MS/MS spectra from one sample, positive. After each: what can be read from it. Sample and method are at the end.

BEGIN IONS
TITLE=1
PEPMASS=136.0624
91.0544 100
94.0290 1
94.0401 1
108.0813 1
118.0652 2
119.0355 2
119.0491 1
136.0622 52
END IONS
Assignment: The ion is C5H6N5+. Some main peaks are unassigned, so the spectrum may be mixed. Retention time: 175 s.

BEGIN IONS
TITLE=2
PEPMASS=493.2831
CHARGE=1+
56.0498 3 C3H6N+
58.0655 3 C3H8N+
70.0290 3 C3H4NO+
70.0653 26 C4H8N+
72.0809 11 C4H10N+
84.0444 7 C4H6NO+
84.0810 41 C5H10N+
86.0602 3 C4H8NO+
86.0966 8 C5H12N+
98.0966 11 C6H12N+
100.0760 4 C5H10NO+
102.0551 3 C4H8NO2+
110.0715 7 C5H8N3+
110.0968 3 C7H12N+
112.1124 24 C7H14N+
113.0711 10 C5H9N2O+
116.0712 6 C5H10NO2+
120.0812 7 C8H10N+
129.1387 9 C7H17N2+
155.1181 23 C8H15N2O+
198.1609 5 C10H20N3O+
212.1764 8 C11H22N3O+
219.0811 6 C16H11O+
223.0765 5 C15H11O2+
229.2027 4 C11H25N4O+
237.0917 3 C16H13O2+
240.1710 4 C12H22N3O2+
247.0762 6 C17H11O2+
251.0710 8 C16H11O3+
265.0869 8 C17H13O3+
291.0666 3 C18H11O4+
322.1446 5 C20H20NO3+
348.1236 5 C21H18NO4+
464.2573 5 C27H34N3O4+ (CH3N lost)
476.2534 3
493.2831 100 C28H37N4O4+ (precursor)
END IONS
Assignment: [M+H]+ of C28H36N4O4; a weak lead is O=C1CC2NCCCNCCCCN(CCCN1)C(=O)C1c3c(cccc32)OC1c1ccc(O)cc1 or something close to it. Retention time: 188 s.
Ranked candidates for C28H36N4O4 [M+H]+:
  O=C1C2c3cc(ccc3OC2c2ccc(O)cc2)C2CC(O)=NCCCN1CCCCNCCCN2, p=0.30
  O=C1CC2NCCCNCCCCN(CCCN1)C(=O)C1c3c(cccc32)OC1c1ccc(O)cc1, p=0.18
  O=C1CC2NCCCNCCCCN(CCCN1)C(=O)C=Cc1ccc(O)c(c1)Oc1ccc2cc1, p=0.08
  not listed, p=0.44

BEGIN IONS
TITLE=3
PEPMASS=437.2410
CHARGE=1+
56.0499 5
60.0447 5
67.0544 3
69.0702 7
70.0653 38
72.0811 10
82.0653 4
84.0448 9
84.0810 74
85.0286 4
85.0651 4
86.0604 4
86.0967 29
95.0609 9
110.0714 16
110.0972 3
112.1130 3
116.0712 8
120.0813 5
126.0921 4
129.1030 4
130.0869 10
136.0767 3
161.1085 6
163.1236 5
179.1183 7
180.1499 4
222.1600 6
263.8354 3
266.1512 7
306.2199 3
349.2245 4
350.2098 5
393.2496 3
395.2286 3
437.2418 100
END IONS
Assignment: Small ions: 163.1236 C10H15N2+, 130.0869 C6H12NO2+, 129.1030 C6H13N2O+, 120.0813 C8H10N+, 116.0712 C5H10NO2+, 110.0714 C5H8N3+, 95.0609 C5H7N2+, 86.0967 C5H12N+, 86.0604 C4H8NO+, 85.0286 C4H5O2+, 84.0810 C5H10N+, 84.0448 C4H6NO+, 82.0653 C5H8N+, 72.0811 C4H10N+, 70.0653 C4H8N+, 69.0702 C5H9+, 60.0447 C2H6NO+, 56.0499 C3H6N+. Possible markers: 110.0714 (histidine immonium), 86.0967 (leucine or isoleucine immonium), 84.0810 (lysine or pipecolate immonium). Tentative formulas, best first: C21H33N4O6+ 0.28. Retention time: 186 s.

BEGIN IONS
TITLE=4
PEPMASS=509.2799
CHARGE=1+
56.0498 7 C3H6N+
58.0655 9 C3H8N+
60.0448 4 C2H6NO+
68.0501 3 C4H6N+
70.0653 55 C4H8N+
71.0687 5
72.0809 13 C4H10N+
74.0597 4 C3H8NO+
82.0653 10 C5H8N+
84.0446 13 C4H6NO+
84.0810 76 C5H10N+
85.0191 4
86.0602 9 C4H8NO+
86.0965 17 C5H12N+
110.0713 21 C5H8N3+
112.1123 74 C7H14N+
116.0708 9 C5H10NO2+
117.0338 5 C8H5O+
126.0550 6 C6H8NO2+
129.1023 6 C6H13N2O+
129.1387 42 C7H17N2+
130.0871 5 C6H12NO2+
136.0757 11 C8H10NO+
141.9908 4
145.0288 7 C9H5O2+
146.0368 8 C9H6O2+•
155.1187 5 C8H15N2O+
239.0696 5
263.8136 4
265.0497 12 C16H9O4+
307.0616 12 C18H11O5+
364.1175 26
435.1892 6
509.2780 100 C28H37N4O5+ (precursor)
END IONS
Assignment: Best ion formula, uncertain: C28H37N4O5+. Retention time: 180 s.

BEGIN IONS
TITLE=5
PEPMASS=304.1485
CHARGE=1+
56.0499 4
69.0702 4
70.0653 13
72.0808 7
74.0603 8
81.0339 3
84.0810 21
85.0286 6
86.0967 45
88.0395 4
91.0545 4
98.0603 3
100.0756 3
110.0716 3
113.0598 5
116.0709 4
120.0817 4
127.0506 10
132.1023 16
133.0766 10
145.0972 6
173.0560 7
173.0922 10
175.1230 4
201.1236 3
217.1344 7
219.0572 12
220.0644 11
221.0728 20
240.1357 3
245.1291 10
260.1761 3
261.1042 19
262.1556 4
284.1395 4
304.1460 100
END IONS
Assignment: Small ions: 173.0922 C7H13N2O3+, 145.0972 C6H13N2O2+, 133.0766 C8H9N2+, 132.1023 C6H14NO2+, 120.0817 C8H10N+, 116.0709 C5H10NO2+, 113.0598 C6H9O2+, 110.0716 C5H8N3+, 98.0603 C5H8NO+, 91.0545 C7H7+, 88.0395 C3H6NO2+, 86.0967 C5H12N+, 85.0286 C4H5O2+, 84.0810 C5H10N+, 81.0339 C5H5O+, 74.0603 C3H8NO+, 72.0808 C4H10N+, 70.0653 C4H8N+, 69.0702 C5H9+, 56.0499 C3H6N+. Possible markers: 86.0967 (leucine or isoleucine immonium), 84.0810 (lysine or pipecolate immonium), 70.0653 (proline immonium). Retention time: 185 s.

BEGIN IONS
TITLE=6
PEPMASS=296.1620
69.0699 3
70.0653 11 C4H8N+
72.0446 4
72.0808 4
83.0606 4 C4H7N2+
84.0809 24 C5H10N+
86.0966 5 C5H12N+
100.0759 29 C5H10NO+
112.1121 2
114.0665 59 C4H8N3O+
115.0632 3
115.0699 11
120.0811 7 C8H10N+
126.0662 9 C5H8N3O+
127.0699 3
132.0810 13 C9H10N+
134.0965 3
136.0762 3
139.0743 15 C6H9N3O+•
140.0791 5
149.1079 26 C9H13N2+
150.0913 4
161.1073 3
164.0934 4
167.1181 6 C9H15N2O+
182.1293 80 C9H16N3O+
183.1329 61
191.1183 100 C11H15N2O+
212.1402 6 C10H18N3O2+ (C4H4O2 lost)
233.1291 4
236.1388 4
237.1594 3
254.1504 29 C12H20N3O3+ (C2H2O lost)
278.1499 4
279.1347 3
296.1612 22 C14H22N3O4+ (precursor)
END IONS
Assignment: Best ion formula, uncertain: C14H22N3O4+. This spectrum alone may not be enough to confirm it. Retention time: 188 s.

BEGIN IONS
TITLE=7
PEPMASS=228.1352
61.0110 7
69.0701 14 C5H9+
70.0654 16 C4H8N+
72.0808 9 C4H10N+
84.0446 20 C4H6NO+
84.0810 7 C5H10N+
85.0400 19 C3H5N2O+
86.0965 35 C5H12N+
87.0267 7
96.0445 9 C5H6NO+
110.0607 8 C6H8NO+
111.0443 11 C6H7O2+
112.0396 6 C5H6NO2+
113.0350 19 C4H5N2O2+
113.1076 29 C6H13N2+
114.0664 21 C4H8N3O+
124.0399 6 C6H6NO2+
126.0556 6 C6H8NO2+
133.0321 30
136.0760 8 C8H10NO+ (C2H8N2O2 lost)
138.0554 11 C7H8NO2+ (C3H10N2O lost)
139.0392 48 C7H7O3+ (C3H11N3 lost)
141.1026 44 C7H13N2O+ (C3H5NO2 lost)
142.0510 6 C6H8NO3+ (C4H10N2 lost)
154.0502 17 C7H8NO3+ (C3H10N2 lost)
156.0660 9 C7H10NO3+ (C3H8N2 lost)
169.0979 27 C8H13N2O2+ (C2H5NO lost)
182.0453 16
182.0608 6
182.0811 10 C9H12NO3+ (CH6N2 lost)
182.1296 61 C9H16N3O+ (CH2O2 lost)
200.0559 12
210.0773 9
210.1122 9
211.1082 79 C10H15N2O3+ (NH3 lost)
228.1355 100 C10H18N3O3+ (precursor)
END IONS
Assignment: Best ion formula, uncertain: C10H18N3O3+. Retention time: 179 s.

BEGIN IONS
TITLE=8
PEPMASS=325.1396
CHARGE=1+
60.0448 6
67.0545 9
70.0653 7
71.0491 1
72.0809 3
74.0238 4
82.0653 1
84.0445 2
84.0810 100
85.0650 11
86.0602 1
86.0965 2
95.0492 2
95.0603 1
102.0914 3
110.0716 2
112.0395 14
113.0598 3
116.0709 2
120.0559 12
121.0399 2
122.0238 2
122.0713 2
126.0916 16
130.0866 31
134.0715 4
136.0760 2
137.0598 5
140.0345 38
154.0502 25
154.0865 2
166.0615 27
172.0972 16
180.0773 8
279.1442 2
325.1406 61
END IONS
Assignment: Small ions: 172.0972 C8H14NO3+, 154.0502 C7H8NO3+, 140.0345 C6H6NO3+, 130.0866 C6H12NO2+, 126.0916 C7H12NO+, 120.0559 C6H6N3+, 112.0395 C5H6NO2+, 85.0650 C5H9O+, 84.0810 C5H10N+, 70.0653 C4H8N+, 67.0545 C5H7+, 60.0448 C2H6NO+. Possible markers: 84.0810 (lysine or pipecolate immonium). Retention time: 178 s.

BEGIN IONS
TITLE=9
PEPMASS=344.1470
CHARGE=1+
56.0499 4
68.0497 4
69.0701 3
70.0289 66 C3H4NO+
70.0653 74 C4H8N+
72.0810 11 C4H10N+
74.0238 3
84.0809 25 C5H10N+
86.0966 100 C5H12N+
88.0395 8 C3H6NO2+
96.0446 6 C5H6NO+
97.0398 4
110.0716 4
113.0712 2
116.0711 9 C5H10NO2+
125.0714 3
129.1026 3
130.0868 4
132.1022 20 C6H14NO2+
139.0505 11 C6H7N2O2+
141.0662 5 C6H9N2O2+
141.1027 4
157.0615 6 C6H9N2O3+
166.0979 8 C8H12N3O+
173.0930 3
185.0562 19 C7H9N2O4+
185.0916 7 C8H13N2O3+
211.1076 4
212.1034 9 C9H14N3O3+
213.0508 10 C8H9N2O5+
213.0864 8
229.1547 5 C11H21N2O3+
247.1295 3
280.1293 3
298.1402 48 C13H20N3O5+ (CH2O2 lost)
326.1356 7 C14H20N3O6+ (H2O lost)
END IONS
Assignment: Best ion formula, uncertain: C14H22N3O7+. Another ion of the same compound would help confirm this. Retention time: 189 s.

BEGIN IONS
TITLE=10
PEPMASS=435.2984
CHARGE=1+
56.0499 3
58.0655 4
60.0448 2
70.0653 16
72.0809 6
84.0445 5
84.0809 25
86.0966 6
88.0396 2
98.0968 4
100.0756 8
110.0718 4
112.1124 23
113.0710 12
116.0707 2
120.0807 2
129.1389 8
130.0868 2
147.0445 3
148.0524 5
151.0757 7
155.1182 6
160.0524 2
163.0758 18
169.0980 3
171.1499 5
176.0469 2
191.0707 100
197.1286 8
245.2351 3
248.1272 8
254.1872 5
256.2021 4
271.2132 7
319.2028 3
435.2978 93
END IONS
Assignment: Tentative formulas, best first: C23H39N4O4+ 0.55. Top candidate: [M+H]+ of C23H38N4O4. Assuming C23H39N4O4+: main product ions: 271.2132 C13H27N4O2+, 254.1872 C13H24N3O2+, 197.1286 C10H17N2O2+, 191.0707 C11H11O3+, 171.1499 C9H19N2O+, 163.0758 C10H11O2+, 155.1182 C8H15N2O+, 151.0757 C9H11O2+, 129.1389 C7H17N2+, 113.0710 C5H9N2O+, 112.1124 C7H14N+, 110.0718 C5H8N3+, 100.0756 C5H10NO+, 98.0968 C6H12N+, 86.0966 C5H12N+, 84.0809 C5H10N+, 84.0445 C4H6NO+, 72.0809 C4H10N+, 70.0653 C4H8N+. Retention time: 178 s.

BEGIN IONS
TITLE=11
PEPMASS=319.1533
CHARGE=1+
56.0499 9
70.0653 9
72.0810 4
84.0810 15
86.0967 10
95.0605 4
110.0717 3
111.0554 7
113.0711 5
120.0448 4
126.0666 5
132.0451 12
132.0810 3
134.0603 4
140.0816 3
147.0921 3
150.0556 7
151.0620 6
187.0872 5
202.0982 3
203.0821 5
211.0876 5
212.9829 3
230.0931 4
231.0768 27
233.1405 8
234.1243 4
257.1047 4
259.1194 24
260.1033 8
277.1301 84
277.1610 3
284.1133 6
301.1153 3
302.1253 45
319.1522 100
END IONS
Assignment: Precursor loses NH3 to 302.1253. Tentative formulas, best first: C14H19N6O3+ 0.59. Top candidate: [M+H]+ of C14H18N6O3. Assuming C14H19N6O3+: fragment formulas: 302.1253 C14H16N5O3+, 277.1301 C13H17N4O3+, 260.1033 C13H14N3O3+, 259.1194 C13H15N4O2+, 257.1047 C13H13N4O2+, 234.1243 C12H16N3O2+, 233.1405 C12H17N4O+, 231.0768 C12H11N2O3+, 230.0931 C12H12N3O2+, 203.0821 C11H11N2O2+, 187.0872 C11H11N2O+, 151.0620 C6H7N4O+, 150.0556 C8H8NO2+, 134.0603 C8H8NO+, 132.0451 C8H6NO+, 126.0666 C5H8N3O+, 120.0448 C7H6NO+, 113.0711 C5H9N2O+, 111.0554 C5H7N2O+, 95.0605 C5H7N2+, 86.0967 C5H12N+, 84.0810 C5H10N+, 72.0810 C4H10N+, 70.0653 C4H8N+, 56.0499 C3H6N+. Retention time: 189 s.

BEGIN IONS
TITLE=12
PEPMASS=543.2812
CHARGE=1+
55.0547 7 C4H7+
56.0498 8 C3H6N+
70.0654 100 C4H8N+
72.0810 69 C4H10N+
74.0601 7 C3H8NO+
83.0605 15 C4H7N2+
84.0447 53 C4H6NO+
84.0810 75 C5H10N+
86.0605 20 C4H8NO+
86.0965 30 C5H12N+
98.0971 7 C6H12N+
101.0712 33 C4H9N2O+
102.0551 13 C4H8NO2+
110.0714 22 C5H8N3+
114.0554 10 C5H8NO2+
116.0710 26 C5H10NO2+
127.0868 7 C6H11N2O+
128.0709 15 C6H10NO2+
129.0660 7 C5H9N2O2+
129.1025 18 C6H13N2O+
130.0870 7 C6H12NO2+
169.0972 28 C8H13N2O2+
173.0927 36 C7H13N2O3+
183.1132 10 C9H15N2O2+
201.0874 15 C8H13N2O4+
201.1234 17 C9H17N2O3+
226.1187 24 C10H16N3O3+
227.1033 24 C10H15N2O4+
229.1182 24 C10H17N2O4+
244.1294 15 C10H18N3O4+
300.1558 8 C13H22N3O5+
317.1826 8 C13H25N4O5+
329.1465 17 C13H21N4O6+
411.1864 8
428.2157 21 C18H30N5O7+
543.2787 29 C23H39N6O9+ (precursor)
END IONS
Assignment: C23H39N6O9+; most likely C23H38N6O9 as [M+H]+. No structure assigned. Retention time: 185 s.
Ranked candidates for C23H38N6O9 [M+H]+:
  CC(NC(=O)C(CCC(=O)O)NC(=O)C(N)C(C)C)C(=O)NC(CCC(N)=O)C(=O)N1CCCC1C(=O)O (in silico), p=0.19
  not listed, p=0.81

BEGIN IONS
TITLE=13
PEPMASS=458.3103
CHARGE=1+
50.9232 4
55.0546 2 C4H7+
56.0498 2
70.0289 2 C3H4NO+
70.0653 47 C4H8N+
71.0493 2 C4H7O+
72.0810 32 C4H10N+
84.0447 3 C4H6NO+
84.0810 13 C5H10N+
85.0760 2 C4H9N2+
86.0966 14 C5H12N+
89.0711 6 C3H9N2O+
95.0605 5 C5H7N2+
110.0717 5 C5H8N3+
112.0871 9 C5H10N3+
113.0714 4 C5H9N2O+
115.0869 14 C5H11N2O+
116.0710 5 C5H10NO2+
129.1024 4 C6H13N2O+
130.0867 3 C6H12NO2+
138.0665 3 C6H8N3O+
141.1025 4 C7H13N2O+
152.0708 4 C8H10NO2+
169.0975 5 C8H13N2O2+
186.1238 2 C8H16N3O2+
187.1082 3 C8H15N2O3+
194.0932 2 C9H12N3O2+
211.1194 35 C9H15N4O2+
211.1542 6 C8H17N7+•
228.1460 8 C9H18N5O2+
231.1709 3 C11H23N2O3+
244.1299 2 C10H18N3O4+
246.1564 10 C9H20N5O3+
257.1610 3 C11H21N4O3+
345.2249 8 C14H29N6O4+
458.3090 100 C20H40N7O5+ (precursor)
END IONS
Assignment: C20H40N7O5+; most likely C20H39N7O5 as [M+H]+. No structure assigned. Retention time: 188 s.

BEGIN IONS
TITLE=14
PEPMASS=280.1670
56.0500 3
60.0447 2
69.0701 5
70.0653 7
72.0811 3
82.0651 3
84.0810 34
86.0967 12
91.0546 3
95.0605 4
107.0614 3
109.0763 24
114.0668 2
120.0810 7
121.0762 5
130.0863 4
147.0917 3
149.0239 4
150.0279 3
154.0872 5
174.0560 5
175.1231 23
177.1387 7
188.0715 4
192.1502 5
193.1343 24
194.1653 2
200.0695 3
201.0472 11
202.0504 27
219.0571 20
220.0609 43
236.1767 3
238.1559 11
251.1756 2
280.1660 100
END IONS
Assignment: Precursor loses C2H2O to 238.1559. Small ions: 154.0872 C8H12NO2+, 147.0917 C9H11N2+, 121.0762 C7H9N2+, 120.0810 C8H10N+, 109.0763 C6H9N2+, 95.0605 C5H7N2+, 91.0546 C7H7+, 86.0967 C5H12N+, 84.0810 C5H10N+, 82.0651 C5H8N+, 72.0811 C4H10N+, 70.0653 C4H8N+, 69.0701 C5H9+, 60.0447 C2H6NO+, 56.0500 C3H6N+. Possible markers: 120.0810 (phenylalanine immonium), 86.0967 (leucine or isoleucine immonium), 84.0810 (lysine or pipecolate immonium). Retention time: 177 s.

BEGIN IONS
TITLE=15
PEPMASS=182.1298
55.0547 2 C4H7+
56.0497 3 C3H6N+
56.9426 4
62.9977 2
67.0545 2 C5H7+
70.0652 3 C4H8N+
72.9375 2
79.0542 4 C6H7+
80.0578 7
81.0701 3 C6H9+
90.9490 2
94.0652 3 C6H8N+ (C3H8N2O lost)
97.9694 3
107.0493 4 C7H7O+ (C2H9N3 lost)
108.0526 17
108.0812 3 C7H10N+ (C2H6N2O lost)
112.1123 6 C7H14N+ (C2H2N2O lost)
113.9640 19
122.0602 6 C7H8NO+ (C2H8N2 lost)
123.0440 2
124.0510 9 C5H6N3O+ (C4H10 lost)
124.1195 2
126.0666 25 C5H8N3O+ (C4H8 lost)
131.9748 7
135.0446 2
136.0480 21
136.0761 20 C8H10NO+ (CH6N2 lost)
136.0872 6 C7H10N3+ (C2H6O lost)
139.0744 44 C6H9N3O+•
140.0821 7 C6H10N3O+ (C3H6 lost)
146.8105 2
159.9696 4
164.0712 6
175.7849 2
182.1295 100 C9H16N3O+ (precursor)
END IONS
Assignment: C9H16N3O+; most likely C9H15N3O as [M+H]+. No structure assigned. A better scan would help confirm this. Retention time: 189 s.

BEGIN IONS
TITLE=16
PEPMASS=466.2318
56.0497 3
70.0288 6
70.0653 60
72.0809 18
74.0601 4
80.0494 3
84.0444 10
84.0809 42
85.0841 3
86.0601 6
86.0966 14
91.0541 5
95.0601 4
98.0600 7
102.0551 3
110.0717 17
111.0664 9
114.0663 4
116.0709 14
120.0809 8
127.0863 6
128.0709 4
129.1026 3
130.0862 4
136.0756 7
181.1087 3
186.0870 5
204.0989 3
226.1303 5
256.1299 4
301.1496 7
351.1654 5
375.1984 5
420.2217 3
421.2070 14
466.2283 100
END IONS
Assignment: Small ions: 129.1026 C6H13N2O+, 128.0709 C6H10NO2+, 120.0809 C8H10N+, 116.0709 C5H10NO2+, 114.0663 C4H8N3O+, 111.0664 C4H7N4+, 110.0717 C5H8N3+, 102.0551 C4H8NO2+, 95.0601 C5H7N2+, 91.0541 C7H7+, 86.0966 C5H12N+, 86.0601 C4H8NO+, 84.0809 C5H10N+, 84.0444 C4H6NO+, 80.0494 C5H6N+, 74.0601 C3H8NO+, 72.0809 C4H10N+, 70.0653 C4H8N+, 70.0288 C3H4NO+, 56.0497 C3H6N+. Possible markers: 110.0717 (histidine immonium), 86.0966 (leucine or isoleucine immonium), 84.0809 (lysine or pipecolate immonium). Retention time: 185 s.

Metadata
Source: Mus musculus
Acquired on: Q Exactive
Method: Q Exactive
Material: feces
Strain: C57BL/6J
Dataset: Hyperglycemic Gut Antibiotic Resilience
